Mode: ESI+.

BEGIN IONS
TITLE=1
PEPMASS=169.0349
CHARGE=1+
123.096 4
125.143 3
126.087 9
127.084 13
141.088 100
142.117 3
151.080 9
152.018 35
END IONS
Best ion formula, uncertain: C5H5N4O3+. A better scan would help confirm this. Much of the strong signal is not assigned to this ion. Retention 206 s.

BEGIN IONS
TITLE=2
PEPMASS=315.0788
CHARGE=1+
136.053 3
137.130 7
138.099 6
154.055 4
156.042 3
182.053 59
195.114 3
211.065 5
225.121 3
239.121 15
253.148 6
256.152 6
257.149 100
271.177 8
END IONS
Best ion formula, uncertain: C10H16N2NaO8+. A better scan would help confirm this. Much of the strong signal is not assigned to this ion. Retention 207 s.

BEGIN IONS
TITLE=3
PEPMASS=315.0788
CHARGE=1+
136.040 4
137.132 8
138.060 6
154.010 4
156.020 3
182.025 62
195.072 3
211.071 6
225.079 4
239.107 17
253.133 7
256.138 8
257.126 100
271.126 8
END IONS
Best ion formula, uncertain: C10H16N2NaO8+. A better scan would help confirm this. Much of the strong signal is not assigned to this ion. Retention 208 s.

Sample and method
Instrument: LTQ Orbitrap Velos (Thermo Scientific)
Sample: run type: pooled QC
Title: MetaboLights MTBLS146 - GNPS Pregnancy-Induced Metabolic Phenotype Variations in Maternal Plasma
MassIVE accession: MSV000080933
